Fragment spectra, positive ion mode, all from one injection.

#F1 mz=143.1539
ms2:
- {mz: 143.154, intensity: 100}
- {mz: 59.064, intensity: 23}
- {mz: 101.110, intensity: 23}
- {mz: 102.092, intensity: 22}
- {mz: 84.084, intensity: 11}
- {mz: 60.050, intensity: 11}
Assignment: Tentative composition C8H19N2+. This scan alone may not settle the call. Eluted at 3.6 min.

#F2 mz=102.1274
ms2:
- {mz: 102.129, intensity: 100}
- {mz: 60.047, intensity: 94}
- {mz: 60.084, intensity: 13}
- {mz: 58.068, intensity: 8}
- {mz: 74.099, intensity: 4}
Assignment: Tentative composition C6H16N+. Eluted at 3.7 min.

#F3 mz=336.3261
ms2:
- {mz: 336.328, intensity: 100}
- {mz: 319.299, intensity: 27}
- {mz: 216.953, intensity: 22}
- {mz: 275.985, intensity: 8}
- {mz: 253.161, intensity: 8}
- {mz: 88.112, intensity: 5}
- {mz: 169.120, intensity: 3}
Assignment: Tentative composition C22H42NO+. This scan alone may not settle the call. Eluted at 3.8 min.

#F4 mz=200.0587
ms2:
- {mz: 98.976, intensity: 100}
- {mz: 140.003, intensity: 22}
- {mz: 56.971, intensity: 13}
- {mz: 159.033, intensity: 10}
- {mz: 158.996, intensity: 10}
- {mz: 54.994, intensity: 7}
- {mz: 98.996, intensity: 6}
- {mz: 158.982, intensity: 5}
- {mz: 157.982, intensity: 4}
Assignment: Likely calcium adduct ion: CaC5H15NO3Na+. Estimated probability 0.61. Eluted at 2.6 min.

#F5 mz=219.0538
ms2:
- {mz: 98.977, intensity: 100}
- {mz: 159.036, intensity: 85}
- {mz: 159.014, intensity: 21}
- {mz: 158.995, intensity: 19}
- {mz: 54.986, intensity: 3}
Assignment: Reads as metal adduct ion. Estimated probability 0.60. Eluted at 2.8 min.

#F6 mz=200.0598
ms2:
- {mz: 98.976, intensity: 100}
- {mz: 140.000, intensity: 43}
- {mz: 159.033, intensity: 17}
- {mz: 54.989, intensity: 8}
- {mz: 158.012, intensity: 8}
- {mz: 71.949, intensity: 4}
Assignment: Likely calcium adduct ion: CaC7H14NO3+. Estimated probability 0.58. Eluted at 3.6 min.

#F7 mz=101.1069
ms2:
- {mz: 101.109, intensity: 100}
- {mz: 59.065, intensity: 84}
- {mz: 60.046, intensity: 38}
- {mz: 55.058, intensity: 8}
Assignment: Ion C5H13N2+, likely [M+H]+ of C5H12N2; structure open. Much of the strong signal is not assigned to this ion. Eluted at 2.7 min.

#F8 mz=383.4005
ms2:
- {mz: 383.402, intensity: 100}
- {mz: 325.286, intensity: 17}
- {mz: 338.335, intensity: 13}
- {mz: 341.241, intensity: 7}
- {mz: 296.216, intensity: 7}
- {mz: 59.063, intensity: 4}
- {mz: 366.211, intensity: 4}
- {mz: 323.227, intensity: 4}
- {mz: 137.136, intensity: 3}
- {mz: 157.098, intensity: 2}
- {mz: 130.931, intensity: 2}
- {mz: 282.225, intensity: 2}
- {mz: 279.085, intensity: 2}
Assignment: Tentative composition C24H51N2O+. This scan alone may not settle the call. Eluted at 4.5 min.

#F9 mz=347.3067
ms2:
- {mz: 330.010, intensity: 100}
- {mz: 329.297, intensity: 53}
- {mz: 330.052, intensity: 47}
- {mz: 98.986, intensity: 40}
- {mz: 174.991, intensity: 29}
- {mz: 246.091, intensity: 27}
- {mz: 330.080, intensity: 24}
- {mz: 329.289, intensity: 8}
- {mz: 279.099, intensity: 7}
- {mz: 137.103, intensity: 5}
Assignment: Tentative composition C20H44O2P+. This scan alone may not settle the call. Eluted at 3.1 min.

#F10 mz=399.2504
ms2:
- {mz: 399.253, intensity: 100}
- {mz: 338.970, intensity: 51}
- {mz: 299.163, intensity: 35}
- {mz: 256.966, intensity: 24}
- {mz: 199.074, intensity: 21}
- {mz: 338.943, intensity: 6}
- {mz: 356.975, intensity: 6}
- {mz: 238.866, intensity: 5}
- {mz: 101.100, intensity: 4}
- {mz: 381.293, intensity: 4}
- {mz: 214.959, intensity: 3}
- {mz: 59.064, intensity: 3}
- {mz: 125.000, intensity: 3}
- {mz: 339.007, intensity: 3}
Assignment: Ion formula C18H40O7P+; adduct and structure open. Eluted at 2.4 min.

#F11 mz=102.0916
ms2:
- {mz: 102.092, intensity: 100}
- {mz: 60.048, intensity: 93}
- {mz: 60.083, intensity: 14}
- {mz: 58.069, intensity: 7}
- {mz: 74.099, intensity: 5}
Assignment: Tentative composition C5H12NO+. Eluted at 3.5 min.

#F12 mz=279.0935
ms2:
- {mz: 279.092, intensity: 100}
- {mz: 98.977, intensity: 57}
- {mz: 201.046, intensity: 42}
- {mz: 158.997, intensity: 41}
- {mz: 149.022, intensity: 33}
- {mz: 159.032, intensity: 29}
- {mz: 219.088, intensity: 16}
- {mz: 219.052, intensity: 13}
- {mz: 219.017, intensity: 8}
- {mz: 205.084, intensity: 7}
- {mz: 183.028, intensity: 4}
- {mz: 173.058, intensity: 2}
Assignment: Ion formula C18H16OP+; adduct and structure open. Much of the strong signal is not assigned to this ion. Eluted at 2.6 min.

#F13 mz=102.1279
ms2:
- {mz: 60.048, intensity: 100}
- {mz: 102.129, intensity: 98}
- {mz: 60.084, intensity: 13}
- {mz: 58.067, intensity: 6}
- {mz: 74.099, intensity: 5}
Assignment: Tentative composition C6H16N+. Eluted at 2.8 min.

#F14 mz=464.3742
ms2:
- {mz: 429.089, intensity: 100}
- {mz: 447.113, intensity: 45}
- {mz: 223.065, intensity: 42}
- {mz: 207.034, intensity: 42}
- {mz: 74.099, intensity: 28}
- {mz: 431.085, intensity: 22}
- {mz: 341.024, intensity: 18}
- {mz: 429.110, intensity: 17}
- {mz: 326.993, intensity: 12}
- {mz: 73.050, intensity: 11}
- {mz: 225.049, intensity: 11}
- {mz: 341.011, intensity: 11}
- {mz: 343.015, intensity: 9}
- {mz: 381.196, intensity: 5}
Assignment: Reads as siloxane background ion. This scan alone may not settle the call. Estimated probability 0.93. Eluted at 3.3 min.

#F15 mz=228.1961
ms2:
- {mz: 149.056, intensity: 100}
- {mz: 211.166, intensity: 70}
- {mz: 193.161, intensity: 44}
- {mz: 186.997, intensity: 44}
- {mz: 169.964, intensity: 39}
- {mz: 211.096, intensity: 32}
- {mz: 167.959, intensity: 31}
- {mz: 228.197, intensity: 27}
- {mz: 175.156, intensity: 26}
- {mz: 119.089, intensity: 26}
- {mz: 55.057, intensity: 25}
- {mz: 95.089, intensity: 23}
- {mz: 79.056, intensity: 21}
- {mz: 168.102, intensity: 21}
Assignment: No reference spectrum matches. No formula scored well. Mass differences fit H2O + NH3 to 193.161. Eluted at 3.0 min.

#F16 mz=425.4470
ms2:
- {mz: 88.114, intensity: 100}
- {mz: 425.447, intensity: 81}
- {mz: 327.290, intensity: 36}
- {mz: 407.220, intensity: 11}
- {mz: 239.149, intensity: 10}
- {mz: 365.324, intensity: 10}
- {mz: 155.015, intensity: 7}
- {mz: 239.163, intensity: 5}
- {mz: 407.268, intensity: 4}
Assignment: Tentative composition C27H57N2O+. This scan alone may not settle the call. Eluted at 4.5 min.

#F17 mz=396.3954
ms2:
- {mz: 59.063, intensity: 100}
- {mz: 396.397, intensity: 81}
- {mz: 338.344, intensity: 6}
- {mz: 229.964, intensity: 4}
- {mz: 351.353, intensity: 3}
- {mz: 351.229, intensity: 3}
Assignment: Ion formula C24H50N3O+; adduct and structure open. Another ion of the same compound would help confirm this. Eluted at 4.5 min.

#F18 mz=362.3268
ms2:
- {mz: 327.289, intensity: 100, label: "C20H39O3+ loss of H2O + NH3"}
- {mz: 345.301, intensity: 68, label: "C20H41O4+ loss of NH3"}
- {mz: 253.254, intensity: 22, label: "C17H33O+"}
- {mz: 362.328, intensity: 14, label: "precursor"}
- {mz: 271.262, intensity: 7, label: "C17H35O2+ loss of C3H9NO2"}
- {mz: 95.088, intensity: 5}
- {mz: 109.103, intensity: 4}
- {mz: 71.088, intensity: 3}
Assignment: Probably MG 17:0, C20H40O4, as [M+NH4]+. Estimated probability 0.83. Eluted at 3.3 min.

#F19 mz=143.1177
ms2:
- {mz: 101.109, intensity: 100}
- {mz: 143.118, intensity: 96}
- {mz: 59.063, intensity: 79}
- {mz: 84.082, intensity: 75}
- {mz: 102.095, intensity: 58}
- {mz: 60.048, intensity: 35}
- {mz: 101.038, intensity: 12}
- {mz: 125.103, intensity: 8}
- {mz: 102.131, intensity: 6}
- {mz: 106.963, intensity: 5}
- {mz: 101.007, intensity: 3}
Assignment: Ion formula C7H15N2O+; adduct and structure open. Eluted at 2.7 min.

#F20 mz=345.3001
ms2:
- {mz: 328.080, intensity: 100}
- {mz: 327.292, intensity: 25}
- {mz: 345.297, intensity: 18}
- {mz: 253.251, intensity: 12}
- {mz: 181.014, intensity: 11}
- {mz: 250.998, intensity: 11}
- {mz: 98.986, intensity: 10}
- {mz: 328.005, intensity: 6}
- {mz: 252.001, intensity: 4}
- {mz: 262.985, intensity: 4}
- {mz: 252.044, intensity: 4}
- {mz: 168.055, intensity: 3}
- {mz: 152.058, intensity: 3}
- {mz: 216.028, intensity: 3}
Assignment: Ion formula C20H41O4+; adduct and structure open. Much of the strong signal is not assigned to this ion. Eluted at 3.2 min.

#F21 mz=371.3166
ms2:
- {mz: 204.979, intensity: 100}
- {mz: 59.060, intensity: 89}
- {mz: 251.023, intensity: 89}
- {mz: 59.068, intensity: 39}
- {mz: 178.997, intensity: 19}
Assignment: Tentative composition C22H43O4+. Another ion of the same compound would help confirm this. Eluted at 3.6 min.

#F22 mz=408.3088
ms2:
- {mz: 149.023, intensity: 100, label: "C8H5O3+"}
- {mz: 391.285, intensity: 63, label: "C24H39O4+ loss of NH3"}
- {mz: 167.034, intensity: 14, label: "C8H7O4+"}
- {mz: 279.160, intensity: 11, label: "C16H23O4+"}
- {mz: 250.174, intensity: 9}
- {mz: 221.167, intensity: 6}
- {mz: 408.309, intensity: 6, label: "precursor"}
- {mz: 261.145, intensity: 5}
- {mz: 81.020, intensity: 4}
- {mz: 71.088, intensity: 3}
- {mz: 266.173, intensity: 3}
Assignment: Ion C24H42NO4+, likely [M+NH4]+ of C24H38O4; structure open. Class: Benzene and substituted derivatives. Estimated probability 0.87. Eluted at 3.3 min.
Candidates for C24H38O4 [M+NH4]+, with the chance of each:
Bis(2-ethylhexyl) terephthalate, CCCCC(CC)COC(=O)c1ccc(C(=O)OCC(CC)CCCC)cc1: 30%
bis(2-ethylhexyl) benzene-1,3-dicarboxylate, CCCCC(CC)COC(=O)c1cccc(C(=O)OCC(CC)CCCC)c1: 9%
dioctyl benzene-1,4-dicarboxylate, CCCCCCCCOC(=O)c1ccc(C(=O)OCCCCCCCC)cc1: 6%
bis(6-methylheptyl) benzene-1,3-dicarboxylate, CC(C)CCCCCOC(=O)c1cccc(C(=O)OCCCCCC(C)C)c1: 4%
dioctyl benzene-1,3-dicarboxylate, CCCCCCCCOC(=O)c1cccc(C(=O)OCCCCCCCC)c1: 4%
something else: 47%

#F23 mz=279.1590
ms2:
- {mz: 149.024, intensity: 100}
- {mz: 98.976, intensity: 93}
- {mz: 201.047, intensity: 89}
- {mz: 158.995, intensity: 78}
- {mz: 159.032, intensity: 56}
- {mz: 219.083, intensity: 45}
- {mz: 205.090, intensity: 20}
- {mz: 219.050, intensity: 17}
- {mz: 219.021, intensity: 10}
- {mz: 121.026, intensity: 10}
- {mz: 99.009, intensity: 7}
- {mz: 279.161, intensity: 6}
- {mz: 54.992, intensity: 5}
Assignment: Likely calcium adduct ion: CaC10H27N2O4+. Estimated probability 0.73. Eluted at 3.6 min.

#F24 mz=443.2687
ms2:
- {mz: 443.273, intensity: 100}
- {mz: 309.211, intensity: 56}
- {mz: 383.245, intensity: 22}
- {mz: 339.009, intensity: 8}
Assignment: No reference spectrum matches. Formula candidates: C29H35N2O2+ (84% of fragment height). Eluted at 3.1 min.

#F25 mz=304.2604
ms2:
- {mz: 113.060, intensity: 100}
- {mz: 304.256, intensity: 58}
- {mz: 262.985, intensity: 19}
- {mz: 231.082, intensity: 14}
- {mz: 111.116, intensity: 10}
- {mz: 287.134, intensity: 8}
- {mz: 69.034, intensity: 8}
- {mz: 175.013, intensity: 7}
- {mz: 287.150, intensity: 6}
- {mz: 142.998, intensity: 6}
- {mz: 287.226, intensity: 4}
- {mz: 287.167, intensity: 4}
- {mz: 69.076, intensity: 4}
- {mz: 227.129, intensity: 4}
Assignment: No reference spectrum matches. No formula scored well. Small ions: 111.116 C8H15+. Eluted at 2.7 min.

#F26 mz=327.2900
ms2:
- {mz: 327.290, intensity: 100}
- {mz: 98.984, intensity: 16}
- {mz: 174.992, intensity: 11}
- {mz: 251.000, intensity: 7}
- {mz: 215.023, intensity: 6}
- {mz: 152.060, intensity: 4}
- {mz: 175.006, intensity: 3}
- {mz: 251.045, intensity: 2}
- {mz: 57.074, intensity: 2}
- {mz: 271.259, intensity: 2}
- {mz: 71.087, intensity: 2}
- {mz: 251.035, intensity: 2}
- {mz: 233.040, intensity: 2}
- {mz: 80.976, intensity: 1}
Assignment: Tentative composition C20H39O3+. This spectrum alone may not be enough to confirm it. Eluted at 3.2 min.

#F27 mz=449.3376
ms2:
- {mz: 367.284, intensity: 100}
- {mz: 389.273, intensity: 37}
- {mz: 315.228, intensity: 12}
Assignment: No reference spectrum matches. Formula candidates: C26H45N2O4+ (82% of fragment height). Eluted at 3.1 min.

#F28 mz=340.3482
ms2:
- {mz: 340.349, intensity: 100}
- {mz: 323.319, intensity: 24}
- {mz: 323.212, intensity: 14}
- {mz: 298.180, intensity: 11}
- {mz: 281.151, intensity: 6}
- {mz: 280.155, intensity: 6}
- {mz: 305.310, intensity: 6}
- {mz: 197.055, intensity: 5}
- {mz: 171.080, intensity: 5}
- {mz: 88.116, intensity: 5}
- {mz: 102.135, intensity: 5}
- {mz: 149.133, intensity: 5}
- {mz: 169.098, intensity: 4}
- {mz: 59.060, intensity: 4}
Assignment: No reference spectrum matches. No formula scored well. Mass differences fit H2O + NH3 to 305.310. Small ions: 59.060 C2H7N2+. Eluted at 4.5 min.

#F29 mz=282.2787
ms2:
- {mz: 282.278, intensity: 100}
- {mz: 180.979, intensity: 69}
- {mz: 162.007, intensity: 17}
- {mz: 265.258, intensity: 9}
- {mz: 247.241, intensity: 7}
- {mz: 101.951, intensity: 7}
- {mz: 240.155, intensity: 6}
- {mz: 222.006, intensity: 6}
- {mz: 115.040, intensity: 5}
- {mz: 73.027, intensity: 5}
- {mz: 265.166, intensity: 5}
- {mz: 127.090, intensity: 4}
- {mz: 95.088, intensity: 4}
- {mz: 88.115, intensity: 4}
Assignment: Tentative composition C18H36NO+. This scan alone may not settle the call. Eluted at 2.7 min.

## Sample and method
Run details: method: positive ion mode; run type: standard; material: lipid standards
Dataset: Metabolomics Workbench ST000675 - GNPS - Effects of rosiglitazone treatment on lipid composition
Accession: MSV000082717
